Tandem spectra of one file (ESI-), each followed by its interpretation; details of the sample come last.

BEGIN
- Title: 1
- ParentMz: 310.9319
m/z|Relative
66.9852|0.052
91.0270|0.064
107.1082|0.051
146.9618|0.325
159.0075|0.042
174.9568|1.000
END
Reads as inorganic or metal-containing ion. Retention time: 31.6 min. Energy setting: 37.

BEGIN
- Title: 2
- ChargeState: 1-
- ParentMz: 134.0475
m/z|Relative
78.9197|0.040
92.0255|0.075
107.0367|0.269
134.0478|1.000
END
Tentatively Adenine, Nc1nc[nH]c2ncnc1-2 (C5H5N5, [M-H]-). Retention time: 31.7 min. Energy setting: 37.
Peak assignments: 134.0478 C5H4N5- precursor; 107.0367 C4H3N4-; 92.0255 C4H2N3-
Structure candidates for C5H5N5 [M-H]-, most likely first: Adenine, Nc1nc[nH]c2ncnc1-2: 0.60; 1H-Pyrazolo[3,4-d]pyrimidin-4-amine, Nc1ncnc2[nH]ncc12: 0.13; 4-amino-1H-imidazole-5-carboximidoyl isocyanide, [C-]#[N+]C(=N)c1[nH]cnc1N: 0.03; other: 0.24

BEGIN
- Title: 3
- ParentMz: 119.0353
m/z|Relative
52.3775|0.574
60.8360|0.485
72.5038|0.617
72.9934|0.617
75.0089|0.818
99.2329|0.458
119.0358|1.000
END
Composition C4H7O4-; not identified further. Retention time: 31.5 min. Energy setting: 37.

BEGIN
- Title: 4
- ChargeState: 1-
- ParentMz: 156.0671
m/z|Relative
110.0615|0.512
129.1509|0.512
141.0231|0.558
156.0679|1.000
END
Composition C7H10NO3-; not identified further. Retention time: 31.5 min. Energy setting: 37.

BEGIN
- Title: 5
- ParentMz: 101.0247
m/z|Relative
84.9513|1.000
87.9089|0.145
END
Best ion formula, uncertain: C4H5O3-. This scan alone may not settle the call. The spectrum may be mixed. Retention time: 30.9 min. Energy setting: 37.

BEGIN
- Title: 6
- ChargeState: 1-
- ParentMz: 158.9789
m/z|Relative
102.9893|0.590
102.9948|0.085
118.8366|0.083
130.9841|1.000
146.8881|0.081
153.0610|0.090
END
Reads as magnesium adduct ion (MgC4H2NO3Na-). Retention time: 31.1 min. Energy setting: 37.

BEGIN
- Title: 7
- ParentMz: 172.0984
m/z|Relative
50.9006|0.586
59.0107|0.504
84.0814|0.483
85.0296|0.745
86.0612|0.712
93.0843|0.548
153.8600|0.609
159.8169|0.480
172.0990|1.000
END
Likely formula C8H15NO3 ([M-H]-, ion C8H14NO3-). Retention time: 31.6 min. Energy setting: 37.

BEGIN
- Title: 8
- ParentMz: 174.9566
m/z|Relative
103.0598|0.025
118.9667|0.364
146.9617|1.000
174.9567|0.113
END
Reads as inorganic or metal-containing ion. Retention time: 31.6 min. Energy setting: 37.

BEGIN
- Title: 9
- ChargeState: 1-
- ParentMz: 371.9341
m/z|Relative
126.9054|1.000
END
Reads as inorganic or metal-containing ion. Retention time: 31.4 min. Energy setting: 37.

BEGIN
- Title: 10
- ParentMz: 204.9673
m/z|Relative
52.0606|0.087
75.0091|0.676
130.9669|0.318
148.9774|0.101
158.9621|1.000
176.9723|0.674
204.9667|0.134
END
Reads as inorganic or metal-containing ion. Retention time: 31.0 min. Energy setting: 37.

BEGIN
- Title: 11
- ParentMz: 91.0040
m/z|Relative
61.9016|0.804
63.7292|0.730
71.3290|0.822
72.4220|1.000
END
Best ion formula, uncertain: C2H3O4-. This ion alone may not settle the call. Some main peaks are unassigned, so the spectrum may be mixed. Retention time: 31.7 min. Energy setting: 37.

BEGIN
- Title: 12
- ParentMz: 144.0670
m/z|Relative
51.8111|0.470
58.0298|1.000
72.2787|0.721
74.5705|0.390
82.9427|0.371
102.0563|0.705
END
Likely formula C6H11NO3 ([M-H]-, ion C6H10NO3-). Some main peaks are unassigned, so the spectrum may be mixed. Retention time: 31.7 min. Energy setting: 37.

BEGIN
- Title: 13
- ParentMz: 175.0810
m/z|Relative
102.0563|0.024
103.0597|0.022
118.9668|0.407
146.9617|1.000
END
Composition C7H12NO4-; not identified further. What was isolated is the M+1 isotope of that ion. The spectrum may be mixed. Retention time: 31.6 min. Energy setting: 37.

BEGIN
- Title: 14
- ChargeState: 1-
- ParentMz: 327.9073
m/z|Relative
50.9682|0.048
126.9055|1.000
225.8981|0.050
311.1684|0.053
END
Reads as inorganic or metal-containing ion. Retention time: 31.8 min. Energy setting: 37.

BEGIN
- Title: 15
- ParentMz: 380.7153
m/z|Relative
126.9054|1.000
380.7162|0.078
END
Reads as inorganic or metal-containing ion. Retention time: 31.5 min. Energy setting: 37.

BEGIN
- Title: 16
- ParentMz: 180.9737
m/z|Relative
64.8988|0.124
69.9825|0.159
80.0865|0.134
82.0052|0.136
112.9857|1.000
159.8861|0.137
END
Likely formula C2HF3O2 ([M-H+HCOONa]-, ion C3HF3NaO4-). This ion alone may not settle the call. Retention time: 31.7 min. Energy setting: 37.
Peak assignments: 112.9857 C2F3O2-

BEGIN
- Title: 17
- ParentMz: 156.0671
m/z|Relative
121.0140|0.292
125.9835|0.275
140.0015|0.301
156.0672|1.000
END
Best ion formula, uncertain: C7H10NO3-. Retention time: 31.1 min. Energy setting: 37.

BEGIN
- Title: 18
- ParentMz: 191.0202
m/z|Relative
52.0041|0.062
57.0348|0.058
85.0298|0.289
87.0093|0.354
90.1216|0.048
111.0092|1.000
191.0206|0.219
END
[M-H]- of C6H8O7; probably Citric acid, O=C(O)CC(O)(CC(=O)O)C(=O)O or a near isomer. Likely class: Carboxylic acids and derivatives. Retention time: 31.6 min. Energy setting: 37.
Peak assignments: 191.0206 C6H7O7- precursor; 111.0092 C5H3O3-; 87.0093 C3H3O3-; 85.0298 C4H5O2-; 57.0348 C3H5O-
Structure candidates for C6H8O7 [M-H]-, most likely first: Citric acid, O=C(O)CC(O)(CC(=O)O)C(=O)O: 0.47; other: 0.53

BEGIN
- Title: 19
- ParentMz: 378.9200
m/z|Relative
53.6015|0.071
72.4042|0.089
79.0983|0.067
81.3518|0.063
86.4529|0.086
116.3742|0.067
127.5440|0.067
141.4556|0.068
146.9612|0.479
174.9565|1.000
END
Reads as inorganic or metal-containing ion. This scan alone may not settle the call. Retention time: 31.6 min. Energy setting: 37.

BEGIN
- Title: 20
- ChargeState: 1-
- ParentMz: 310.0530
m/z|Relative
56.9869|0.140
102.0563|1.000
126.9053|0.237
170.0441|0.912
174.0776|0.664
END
Formula candidates: C8H12N3O10-, score 0.13. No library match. Retention time: 31.0 min. Energy setting: 37.

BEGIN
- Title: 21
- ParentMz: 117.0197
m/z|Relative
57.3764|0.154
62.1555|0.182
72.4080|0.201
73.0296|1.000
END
Composition C4H5O4-; not identified further. This scan alone may not settle the call. Retention time: 30.9 min. Energy setting: 37.
Peak assignments: 73.0296 C3H5O2-

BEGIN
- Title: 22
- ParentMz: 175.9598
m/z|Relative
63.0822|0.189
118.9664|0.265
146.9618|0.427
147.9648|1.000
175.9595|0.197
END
Reads as inorganic or metal-containing ion. Retention time: 31.1 min. Energy setting: 37.

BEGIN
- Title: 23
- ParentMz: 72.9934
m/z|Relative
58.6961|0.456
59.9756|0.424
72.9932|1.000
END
Composition C2HO3-; not identified further. May be an in-source fragment. Retention time: 31.1 min. Energy setting: 37.

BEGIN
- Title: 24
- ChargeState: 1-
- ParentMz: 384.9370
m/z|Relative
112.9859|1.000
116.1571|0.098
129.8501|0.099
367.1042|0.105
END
Reads as inorganic or metal-containing ion. Retention time: 31.4 min. Energy setting: 37.

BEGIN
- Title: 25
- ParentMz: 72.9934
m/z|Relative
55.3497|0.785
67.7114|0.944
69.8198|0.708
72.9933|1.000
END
Composition C2HO3-; not identified further. This scan alone may not settle the call. Some main peaks are unassigned, so the spectrum may be mixed. Retention time: 31.5 min. Energy setting: 37.

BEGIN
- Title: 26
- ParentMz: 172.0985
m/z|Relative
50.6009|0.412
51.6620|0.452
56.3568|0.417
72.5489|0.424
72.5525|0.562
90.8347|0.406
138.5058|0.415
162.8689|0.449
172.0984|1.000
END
Composition C8H14NO3-; not identified further. This scan alone may not settle the call. Some main peaks are unassigned, so the spectrum may be mixed. Retention time: 31.2 min. Energy setting: 37.

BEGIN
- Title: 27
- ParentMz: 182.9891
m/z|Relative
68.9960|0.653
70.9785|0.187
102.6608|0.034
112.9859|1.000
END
Composition C3HF6O2-; not identified further. Retention time: 31.6 min. Energy setting: 37.
Peak assignments: 112.9859 C2F3O2-; 68.9960 CF3-

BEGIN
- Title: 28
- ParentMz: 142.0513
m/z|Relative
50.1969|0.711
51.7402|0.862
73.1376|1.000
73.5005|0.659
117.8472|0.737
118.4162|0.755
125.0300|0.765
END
Best ion formula, uncertain: C6H8NO3-. This ion alone may not settle the call. Some main peaks are unassigned, so the spectrum may be mixed. Retention time: 31.0 min. Energy setting: 37.

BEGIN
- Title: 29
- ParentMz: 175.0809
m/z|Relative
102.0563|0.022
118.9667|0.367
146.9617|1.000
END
Composition C7H12NO4-; not identified further. What was isolated is the M+1 isotope of that ion. The spectrum may be mixed. Retention time: 31.1 min. Energy setting: 37.

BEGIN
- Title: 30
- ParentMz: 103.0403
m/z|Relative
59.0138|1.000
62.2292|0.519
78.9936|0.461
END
Composition C4H7O3-; not identified further. This scan alone may not settle the call. Retention time: 31.6 min. Energy setting: 37.
Peak assignments: 59.0138 C2H3O2-

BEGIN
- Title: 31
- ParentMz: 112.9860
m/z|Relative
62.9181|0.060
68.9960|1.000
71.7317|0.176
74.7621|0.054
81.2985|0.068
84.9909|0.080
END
Likely formula C2HF3O2 ([M-H]-, ion C2F3O2-). Likely class: Carboxylic acids and derivatives. Retention time: 31.7 min. Energy setting: 37.
Peak assignments: 84.9909 CF3O-; 68.9960 CF3-
Structure candidates for C2HF3O2 [M-H]-, most likely first: Trifluoroacetic acid, O=C(O)C(F)(F)F: 0.48; 2,2-difluoro-2-hydroxyacetyl fluoride, O=C(F)C(O)(F)F: 0.17; fluoro 2,2-difluoroacetate, O=C(OF)C(F)F: 0.03; other: 0.32

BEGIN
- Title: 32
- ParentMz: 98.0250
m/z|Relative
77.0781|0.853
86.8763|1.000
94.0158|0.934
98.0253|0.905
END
Best ion formula, uncertain: C4H4NO2-. Some main peaks are unassigned, so the spectrum may be mixed. Retention time: 31.7 min. Energy setting: 37.

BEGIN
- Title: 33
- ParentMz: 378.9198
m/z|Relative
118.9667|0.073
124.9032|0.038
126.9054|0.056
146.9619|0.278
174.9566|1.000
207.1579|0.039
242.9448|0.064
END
Reads as inorganic or metal-containing ion. Retention time: 31.2 min. Energy setting: 37.

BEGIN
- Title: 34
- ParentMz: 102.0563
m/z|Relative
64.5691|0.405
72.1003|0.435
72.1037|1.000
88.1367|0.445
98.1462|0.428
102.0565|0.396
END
Best ion formula, uncertain: C4H8NO2-. Some main peaks are unassigned, so the spectrum may be mixed. Retention time: 31.4 min. Energy setting: 37.

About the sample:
Species: Mus musculus
MS platform: Thermo Q Exactive Plus Orbitrap
Study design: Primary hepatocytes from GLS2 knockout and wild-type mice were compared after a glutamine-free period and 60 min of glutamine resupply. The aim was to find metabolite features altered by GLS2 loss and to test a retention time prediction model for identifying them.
Material: primary hepatocytes
Genotype: wild type
Time: 60 min after glutamine
Treatment: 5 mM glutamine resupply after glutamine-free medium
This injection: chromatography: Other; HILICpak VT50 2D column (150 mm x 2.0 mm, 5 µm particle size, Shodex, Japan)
Data set: GLS2KO vs WT mouse hepatocytes
